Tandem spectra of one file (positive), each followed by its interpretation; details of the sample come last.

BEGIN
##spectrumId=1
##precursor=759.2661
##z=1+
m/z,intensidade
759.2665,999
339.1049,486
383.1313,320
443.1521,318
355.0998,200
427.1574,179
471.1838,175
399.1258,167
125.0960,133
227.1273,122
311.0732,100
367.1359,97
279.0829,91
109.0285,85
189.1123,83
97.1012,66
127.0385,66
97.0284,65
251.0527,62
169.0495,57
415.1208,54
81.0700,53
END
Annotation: By mass alone: 169.0495 C8H9O4+, 127.0385 C6H7O3+, 125.0960 C8H13O+, 109.0285 C6H5O2+, 97.1012 C7H13+, 97.0284 C5H5O2+, 81.0700 C6H9+. Tentative formulas, best first: C38H47O14S+, score 0.12. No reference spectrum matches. Elutes at 344 s.

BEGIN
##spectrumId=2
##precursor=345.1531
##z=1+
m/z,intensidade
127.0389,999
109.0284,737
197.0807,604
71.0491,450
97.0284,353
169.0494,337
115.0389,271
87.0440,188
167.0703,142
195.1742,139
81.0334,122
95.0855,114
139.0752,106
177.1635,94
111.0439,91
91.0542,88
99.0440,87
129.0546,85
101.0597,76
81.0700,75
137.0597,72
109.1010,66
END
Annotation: Tentative composition C16H25O8+. Elutes at 349 s.
Peak formulas, by exact mass: 197.0807 C10H13O4+ (loss of C6H12O4); 195.1742 C13H23O+ (loss of C3H2O7); 177.1635 C13H21+ (loss of C3H4O8); 169.0494 C8H9O4+ (loss of C8H16O4); 167.0703 C9H11O3+ (loss of C7H14O5); 139.0752 C8H11O2+; 137.0597 C8H9O2+; 129.0546 C6H9O3+; 127.0389 C6H7O3+; 115.0389 C5H7O3+; 111.0439 C6H7O2+; 109.1010 C8H13+; 109.0284 C6H5O2+; 101.0597 C5H9O2+; 99.0440 C5H7O2+; 97.0284 C5H5O2+; 95.0855 C7H11+; 91.0542 C7H7+; 87.0440 C4H7O2+; 81.0700 C6H9+; 81.0334 C5H5O+; 71.0491 C4H7O+

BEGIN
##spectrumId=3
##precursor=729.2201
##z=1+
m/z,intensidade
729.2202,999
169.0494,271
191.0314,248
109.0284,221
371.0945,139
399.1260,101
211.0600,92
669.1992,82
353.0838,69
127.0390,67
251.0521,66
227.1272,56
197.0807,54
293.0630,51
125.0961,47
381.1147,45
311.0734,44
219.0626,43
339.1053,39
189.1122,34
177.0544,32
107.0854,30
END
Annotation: Tentative composition C30H42NaO19+. Elutes at 349 s.
Structure candidates for C30H42O19 [M+Na]+, most likely first: 0.10 CC(=O)OCC1OC(OC2C(COC(C)=O)OC(OC(=O)C(C)C)C(OC(C)=O)C2OC(C)=O)C(OC(C)=O)C(OC(C)=O)C1OC(C)=O; 0.09 CC(=O)OCC1OC(OC(C)=O)C(OC(C)=O)C(OC(C)=O)C1OC1OC(COC(=O)C(C)C)C(OC(C)=O)C(OC(C)=O)C1OC(C)=O; 0.05 C=CC(CO)OC1OC(COC(C)=O)C(OC2OC(COC(C)=O)C(OC(C)=O)C(OC(C)=O)C2OC(C)=O)C(OC(C)=O)C1OC(C)=O; 0.04 COC1(CC2OC(COC(C)=O)C(OC(C)=O)C(OC(C)=O)C2OC(C)=O)OC(COC(C)=O)C(OC(C)=O)C(OC(C)=O)C1OC(C)=O; 0.04 CCOC(=O)CC1(C)OCC2OC(OC3(COC(C)=O)OC(COC(C)=O)C(OC(C)=O)C3OC(C)=O)C(OC(C)=O)C(OC(C)=O)C2O1; 0.68 other
Peak formulas, by exact mass: 729.2202 precursor; 669.1992 C28H38NaO17+ (loss of C2H4O2); 399.1260 C16H24NaO10+; 381.1147 C16H22NaO9+; 371.0945 C14H20NaO10+; 353.0838 C14H18NaO9+; 339.1053 C14H20NaO8+; 311.0734 C12H16NaO8+; 293.0630 C12H14NaO7+; 251.0521 C10H12NaO6+; 227.1272 C12H19O4+; 219.0626 C10H12NaO4+; 211.0600 C10H11O5+; 197.0807 C10H13O4+; 191.0314 C8H8NaO4+; 189.1122 C9H17O4+; 177.0544 C10H9O3+; 169.0494 C8H9O4+; 127.0390 C6H7O3+; 125.0961 C8H13O+; 109.0284 C6H5O2+; 107.0854 C8H11+

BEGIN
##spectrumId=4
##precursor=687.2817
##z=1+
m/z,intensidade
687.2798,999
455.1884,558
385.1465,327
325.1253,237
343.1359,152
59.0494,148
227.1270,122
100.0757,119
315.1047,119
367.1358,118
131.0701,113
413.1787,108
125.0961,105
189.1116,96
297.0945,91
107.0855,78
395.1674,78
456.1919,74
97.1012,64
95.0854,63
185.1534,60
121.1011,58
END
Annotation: By mass alone: 131.0701 C6H11O3+, 125.0961 C8H13O+, 121.1011 C9H13+, 107.0855 C8H11+, 100.0757 C5H10NO+, 97.1012 C7H13+, 95.0854 C7H11+, 59.0494 C3H7O+. No confident formula. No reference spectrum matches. Elutes at 352 s.

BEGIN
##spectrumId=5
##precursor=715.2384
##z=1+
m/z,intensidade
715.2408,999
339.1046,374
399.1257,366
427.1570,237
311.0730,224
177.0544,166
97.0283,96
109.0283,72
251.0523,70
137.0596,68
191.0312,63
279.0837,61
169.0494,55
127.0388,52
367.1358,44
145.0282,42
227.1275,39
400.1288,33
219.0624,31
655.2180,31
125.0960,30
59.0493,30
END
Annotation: Likely formula C30H44O18 ([M+Na]+, ion C30H44NaO18+). Another ion of the same compound would help confirm this. Elutes at 353 s.
Peak formulas, by exact mass: 715.2408 precursor; 427.1570 C18H28NaO10+; 399.1257 C16H24NaO10+; 367.1358 C16H24NaO8+; 339.1046 C14H20NaO8+; 311.0730 C12H16NaO8+; 279.0837 C12H16NaO6+; 251.0523 C10H12NaO6+; 227.1275 C12H19O4+; 219.0624 C10H12NaO4+; 191.0312 C8H8NaO4+; 177.0544 C10H9O3+; 169.0494 C8H9O4+; 145.0282 C9H5O2+; 137.0596 C8H9O2+; 127.0388 C6H7O3+; 125.0960 C8H13O+; 109.0283 C6H5O2+; 97.0283 C5H5O2+; 59.0493 C3H7O+

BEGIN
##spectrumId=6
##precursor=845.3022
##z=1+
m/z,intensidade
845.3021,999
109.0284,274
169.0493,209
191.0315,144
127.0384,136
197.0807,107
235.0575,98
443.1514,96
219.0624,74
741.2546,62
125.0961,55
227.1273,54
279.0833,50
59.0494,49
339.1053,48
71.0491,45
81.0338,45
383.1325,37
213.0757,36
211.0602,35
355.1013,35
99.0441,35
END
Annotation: By mass alone: 169.0493 C8H9O4+, 125.0961 C8H13O+, 109.0284 C6H5O2+, 99.0441 C5H7O2+, 81.0338 C5H5O+, 71.0491 C4H7O+, 59.0494 C3H7O+. No confident formula. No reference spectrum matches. Elutes at 353 s.

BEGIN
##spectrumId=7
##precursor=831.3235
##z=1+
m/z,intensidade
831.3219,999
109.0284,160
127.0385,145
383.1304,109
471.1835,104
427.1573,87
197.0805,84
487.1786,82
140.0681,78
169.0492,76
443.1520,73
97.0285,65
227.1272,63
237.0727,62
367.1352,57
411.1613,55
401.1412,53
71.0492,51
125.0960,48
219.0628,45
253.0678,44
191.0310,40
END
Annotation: By mass alone: 127.0385 C6H7O3+, 125.0960 C8H13O+, 109.0284 C6H5O2+, 97.0285 C5H5O2+, 71.0492 C4H7O+. No confident formula. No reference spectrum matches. Elutes at 355 s.

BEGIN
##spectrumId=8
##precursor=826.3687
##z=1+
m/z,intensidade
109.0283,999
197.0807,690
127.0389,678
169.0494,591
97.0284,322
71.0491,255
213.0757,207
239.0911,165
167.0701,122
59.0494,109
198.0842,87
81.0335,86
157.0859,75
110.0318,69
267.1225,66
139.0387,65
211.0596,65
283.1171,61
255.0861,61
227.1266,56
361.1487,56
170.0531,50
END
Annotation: By mass alone: 169.0494 C8H9O4+, 157.0859 C8H13O3+, 139.0387 C7H7O3+, 127.0389 C6H7O3+, 109.0283 C6H5O2+, 97.0284 C5H5O2+, 81.0335 C5H5O+, 71.0491 C4H7O+, 59.0494 C3H7O+. No confident formula. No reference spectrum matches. Elutes at 356 s.

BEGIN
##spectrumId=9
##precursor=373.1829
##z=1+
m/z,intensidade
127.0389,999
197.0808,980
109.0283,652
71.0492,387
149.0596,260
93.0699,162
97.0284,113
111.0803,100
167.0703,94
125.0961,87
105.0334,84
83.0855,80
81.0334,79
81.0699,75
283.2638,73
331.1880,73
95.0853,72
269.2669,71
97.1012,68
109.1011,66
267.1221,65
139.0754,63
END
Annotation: By mass alone: 167.0703 C9H11O3+, 139.0754 C8H11O2+, 127.0389 C6H7O3+, 125.0961 C8H13O+, 111.0803 C7H11O+, 109.1011 C8H13+, 109.0283 C6H5O2+, 97.1012 C7H13+, 97.0284 C5H5O2+, 95.0853 C7H11+, 93.0699 C7H9+, 83.0855 C6H11+, 81.0699 C6H9+, 81.0334 C5H5O+, 71.0492 C4H7O+. Tentative formulas, best first: C16H30NaO8+, score 0.13. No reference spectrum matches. Elutes at 357 s.

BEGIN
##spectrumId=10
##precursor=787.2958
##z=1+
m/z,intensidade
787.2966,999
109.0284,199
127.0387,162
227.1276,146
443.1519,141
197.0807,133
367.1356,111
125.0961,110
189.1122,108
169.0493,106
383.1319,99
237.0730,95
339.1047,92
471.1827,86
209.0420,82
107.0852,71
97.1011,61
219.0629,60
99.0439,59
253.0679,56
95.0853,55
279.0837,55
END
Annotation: Tentative composition C34H52NaO19+. Another ion of the same compound would help confirm this. Elutes at 357 s.
Peak formulas, by exact mass: 787.2966 precursor; 471.1827 C20H32NaO11+; 443.1519 C18H28NaO11+; 383.1319 C16H24NaO9+; 367.1356 C16H24NaO8+; 339.1047 C14H20NaO8+; 279.0837 C12H16NaO6+; 253.0679 C10H14NaO6+; 237.0730 C10H14NaO5+; 227.1276 C12H19O4+; 219.0629 C10H12NaO4+; 209.0420 C8H10NaO5+; 197.0807 C10H13O4+; 189.1122 C9H17O4+; 169.0493 C8H9O4+; 127.0387 C6H7O3+; 125.0961 C8H13O+; 109.0284 C6H5O2+; 107.0852 C8H11+; 99.0439 C5H7O2+; 97.1011 C7H13+; 95.0853 C7H11+

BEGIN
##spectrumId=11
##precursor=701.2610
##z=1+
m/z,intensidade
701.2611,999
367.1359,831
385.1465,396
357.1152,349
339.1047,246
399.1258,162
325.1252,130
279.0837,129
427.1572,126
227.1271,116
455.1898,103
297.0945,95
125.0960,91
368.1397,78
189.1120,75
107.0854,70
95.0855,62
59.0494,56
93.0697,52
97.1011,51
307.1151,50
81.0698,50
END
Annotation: Likely formula C30H46O17 ([M+Na]+, ion C30H46NaO17+). Elutes at 360 s.
Peak formulas, by exact mass: 701.2611 precursor; 427.1572 C18H28NaO10+; 399.1258 C16H24NaO10+; 385.1465 C16H26NaO9+; 367.1359 C16H24NaO8+; 357.1152 C14H22NaO9+; 339.1047 C14H20NaO8+; 325.1252 C14H22NaO7+; 307.1151 C14H20NaO6+; 297.0945 C12H18NaO7+; 279.0837 C12H16NaO6+; 227.1271 C12H19O4+; 189.1120 C9H17O4+; 125.0960 C8H13O+; 107.0854 C8H11+; 97.1011 C7H13+; 95.0855 C7H11+; 93.0697 C7H9+; 81.0698 C6H9+; 59.0494 C3H7O+

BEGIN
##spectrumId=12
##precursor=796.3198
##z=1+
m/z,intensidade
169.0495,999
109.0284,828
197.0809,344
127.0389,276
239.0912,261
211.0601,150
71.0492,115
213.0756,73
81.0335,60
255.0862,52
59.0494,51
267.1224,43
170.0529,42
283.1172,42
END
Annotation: By mass alone: 169.0495 C8H9O4+, 127.0389 C6H7O3+, 109.0284 C6H5O2+, 81.0335 C5H5O+, 71.0492 C4H7O+, 59.0494 C3H7O+. No confident formula. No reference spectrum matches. Elutes at 363 s.

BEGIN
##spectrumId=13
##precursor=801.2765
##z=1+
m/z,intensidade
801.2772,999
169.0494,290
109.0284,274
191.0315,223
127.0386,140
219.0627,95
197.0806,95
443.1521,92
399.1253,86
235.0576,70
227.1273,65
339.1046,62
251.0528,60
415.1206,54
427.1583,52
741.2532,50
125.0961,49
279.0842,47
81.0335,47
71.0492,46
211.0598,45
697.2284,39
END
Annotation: By mass alone: 169.0494 C8H9O4+, 127.0386 C6H7O3+, 125.0961 C8H13O+, 109.0284 C6H5O2+, 81.0335 C5H5O+, 71.0492 C4H7O+. No confident formula. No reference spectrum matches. Elutes at 363 s.

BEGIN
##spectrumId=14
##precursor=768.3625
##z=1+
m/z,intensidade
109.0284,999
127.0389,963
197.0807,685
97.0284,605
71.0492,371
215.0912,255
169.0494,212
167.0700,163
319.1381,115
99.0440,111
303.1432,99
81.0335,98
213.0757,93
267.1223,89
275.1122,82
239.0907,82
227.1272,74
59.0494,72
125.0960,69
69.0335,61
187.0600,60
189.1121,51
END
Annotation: By mass alone: 169.0494 C8H9O4+, 127.0389 C6H7O3+, 125.0960 C8H13O+, 109.0284 C6H5O2+, 99.0440 C5H7O2+, 97.0284 C5H5O2+, 81.0335 C5H5O+, 71.0492 C4H7O+, 69.0335 C4H5O+, 59.0494 C3H7O+. No confident formula. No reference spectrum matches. Elutes at 374 s.

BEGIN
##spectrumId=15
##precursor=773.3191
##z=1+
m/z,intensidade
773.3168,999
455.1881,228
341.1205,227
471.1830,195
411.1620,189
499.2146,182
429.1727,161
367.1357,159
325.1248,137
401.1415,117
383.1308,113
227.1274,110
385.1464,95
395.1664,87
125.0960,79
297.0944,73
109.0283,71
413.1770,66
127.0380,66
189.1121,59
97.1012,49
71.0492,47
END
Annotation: By mass alone: 125.0960 C8H13O+, 109.0283 C6H5O2+, 97.1012 C7H13+, 71.0492 C4H7O+. No confident formula. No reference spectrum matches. Elutes at 374 s.

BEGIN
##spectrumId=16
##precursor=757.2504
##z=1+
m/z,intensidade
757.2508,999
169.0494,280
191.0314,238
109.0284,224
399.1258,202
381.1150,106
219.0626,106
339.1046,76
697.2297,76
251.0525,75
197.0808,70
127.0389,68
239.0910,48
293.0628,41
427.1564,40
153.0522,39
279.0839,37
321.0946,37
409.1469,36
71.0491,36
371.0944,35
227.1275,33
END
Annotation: Tentatively CC(=O)OCC1OC(OC2OC(COC(=O)C(C)C)C(OC(C)=O)C(OC(C)=O)C2OC(C)=O)C(OC(=O)C(C)C)C(OC(C)=O)C1OC(C)=O or a related isomer (C32H46O19, [M+Na]+). Elutes at 376 s.
Peak formulas, by exact mass: 757.2508 precursor; 697.2297 C30H42NaO17+ (loss of C2H4O2); 427.1564 C18H28NaO10+; 409.1469 C18H26NaO9+; 399.1258 C16H24NaO10+; 381.1150 C16H22NaO9+; 371.0944 C14H20NaO10+; 339.1046 C14H20NaO8+; 321.0946 C14H18NaO7+; 293.0628 C12H14NaO7+; 279.0839 C12H16NaO6+; 251.0525 C10H12NaO6+; 239.0910 C12H15O5+; 227.1275 C12H19O4+; 219.0626 C10H12NaO4+; 197.0808 C10H13O4+; 191.0314 C8H8NaO4+; 169.0494 C8H9O4+; 153.0522 C6H10NaO3+; 127.0389 C6H7O3+; 109.0284 C6H5O2+; 71.0491 C4H7O+

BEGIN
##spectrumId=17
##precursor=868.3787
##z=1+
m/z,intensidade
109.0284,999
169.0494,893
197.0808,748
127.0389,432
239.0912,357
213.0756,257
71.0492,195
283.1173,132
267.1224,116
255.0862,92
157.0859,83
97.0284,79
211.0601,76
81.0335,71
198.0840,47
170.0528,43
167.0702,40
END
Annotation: Likely formula C38H58O21 ([M+NH4]+, ion C38H62NO21+). Another ion of the same compound would help confirm this. Elutes at 381 s.
Peak formulas, by exact mass: 283.1173 C14H19O6+; 267.1224 C14H19O5+; 255.0862 C12H15O6+; 239.0912 C12H15O5+; 213.0756 C10H13O5+; 211.0601 C10H11O5+; 197.0808 C10H13O4+; 169.0494 C8H9O4+; 167.0702 C9H11O3+; 157.0859 C8H13O3+; 127.0389 C6H7O3+; 109.0284 C6H5O2+; 97.0284 C5H5O2+; 81.0335 C5H5O+; 71.0492 C4H7O+

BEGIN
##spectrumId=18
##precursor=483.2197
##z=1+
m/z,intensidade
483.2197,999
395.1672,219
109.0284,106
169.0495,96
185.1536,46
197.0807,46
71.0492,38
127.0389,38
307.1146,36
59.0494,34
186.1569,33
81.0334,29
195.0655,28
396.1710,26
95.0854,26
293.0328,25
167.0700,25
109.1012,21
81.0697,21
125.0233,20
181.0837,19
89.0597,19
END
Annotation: By mass alone: 169.0495 C8H9O4+, 127.0389 C6H7O3+, 125.0233 C6H5O3+, 109.1012 C8H13+, 109.0284 C6H5O2+, 95.0854 C7H11+, 89.0597 C4H9O2+, 81.0697 C6H9+, 81.0334 C5H5O+, 71.0492 C4H7O+, 59.0494 C3H7O+. Tentative formulas, best first: C22H36NaO10+, score 0.40. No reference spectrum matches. Elutes at 382 s.

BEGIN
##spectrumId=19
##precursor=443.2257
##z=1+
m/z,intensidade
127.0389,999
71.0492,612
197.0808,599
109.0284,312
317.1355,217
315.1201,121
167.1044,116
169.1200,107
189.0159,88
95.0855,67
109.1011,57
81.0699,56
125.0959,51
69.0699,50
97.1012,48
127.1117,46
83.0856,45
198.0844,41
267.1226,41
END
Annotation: By mass alone: 127.0389 C6H7O3+, 125.0959 C8H13O+, 109.1011 C8H13+, 109.0284 C6H5O2+, 95.0855 C7H11+, 81.0699 C6H9+, 71.0492 C4H7O+, 69.0699 C5H9+. No confident formula. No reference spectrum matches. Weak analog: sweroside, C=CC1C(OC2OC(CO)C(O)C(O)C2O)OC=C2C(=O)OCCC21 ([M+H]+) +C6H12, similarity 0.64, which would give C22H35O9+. Elutes at 383 s.

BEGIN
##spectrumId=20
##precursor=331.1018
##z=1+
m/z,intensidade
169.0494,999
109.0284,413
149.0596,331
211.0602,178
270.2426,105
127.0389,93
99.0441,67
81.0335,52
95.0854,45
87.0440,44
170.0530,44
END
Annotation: Likely formula C14H18O9 ([M+H]+, ion C14H19O9+). Elutes at 383 s.
Structure candidates for C14H18O9 [M+H]+, most likely first: 0.05 CC(=O)OCC1OC=C(OC(C)=O)C(OC(C)=O)C1OC(C)=O; 0.05 CC(=O)OCC1=CC(OC(C)=O)C(OC(C)=O)C(OC(C)=O)O1; 0.04 CC(=O)OC1C(OC(C)=O)C(OC(C)=O)C2OC2C1OC(C)=O; 0.04 CC(=O)OCC1OC(OC(C)=O)C(OC(C)=O)=CC1OC(C)=O; 0.82 other
Peak formulas, by exact mass: 211.0602 C10H11O5+ (loss of C4H8O4); 169.0494 C8H9O4+ (loss of C6H10O5); 149.0596 C9H9O2+ (loss of C5H10O7); 127.0389 C6H7O3+; 109.0284 C6H5O2+; 99.0441 C5H7O2+; 95.0854 C7H11+; 87.0440 C4H7O2+; 81.0335 C5H5O+

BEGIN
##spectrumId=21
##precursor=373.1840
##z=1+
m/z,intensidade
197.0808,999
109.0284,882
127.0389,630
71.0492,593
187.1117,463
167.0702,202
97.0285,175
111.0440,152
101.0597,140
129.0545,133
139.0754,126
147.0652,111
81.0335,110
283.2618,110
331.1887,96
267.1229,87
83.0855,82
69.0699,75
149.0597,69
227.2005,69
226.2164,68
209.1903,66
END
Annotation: Tentative composition C18H29O8+. Elutes at 384 s.
Peak formulas, by exact mass: 267.1229 C14H19O5+ (loss of C4H10O3); 227.2005 C14H27O2+ (loss of C4H2O6); 209.1903 C14H25O+ (loss of C4H4O7); 197.0808 C10H13O4+ (loss of C8H16O4); 187.1117 C13H15O+ (loss of C5H14O7); 167.0702 C9H11O3+; 149.0597 C9H9O2+; 147.0652 C6H11O4+; 139.0754 C8H11O2+; 129.0545 C6H9O3+; 127.0389 C6H7O3+; 111.0440 C6H7O2+; 109.0284 C6H5O2+; 101.0597 C5H9O2+; 97.0285 C5H5O2+; 83.0855 C6H11+; 81.0335 C5H5O+; 71.0492 C4H7O+; 69.0699 C5H9+

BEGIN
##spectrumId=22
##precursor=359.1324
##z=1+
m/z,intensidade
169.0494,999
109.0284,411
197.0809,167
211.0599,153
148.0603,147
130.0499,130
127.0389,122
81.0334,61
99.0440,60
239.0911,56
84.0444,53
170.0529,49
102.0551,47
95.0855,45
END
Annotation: Tentative composition C16H23O9+. Elutes at 387 s.
Peak formulas, by exact mass: 239.0911 C12H15O5+ (loss of C4H8O4); 211.0599 C10H11O5+ (loss of C6H12O4); 197.0809 C10H13O4+ (loss of C6H10O5); 169.0494 C8H9O4+ (loss of C8H14O5); 127.0389 C6H7O3+; 109.0284 C6H5O2+; 99.0440 C5H7O2+; 95.0855 C7H11+; 81.0334 C5H5O+

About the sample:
Source given for the study: built environment
Acquired on: Q Exactive
Method: C18 positive ESI Q Exactive Plus
Material: metal surface swab
Surface location: flag
Setting: office building
Extract: 50% ethanol
Project: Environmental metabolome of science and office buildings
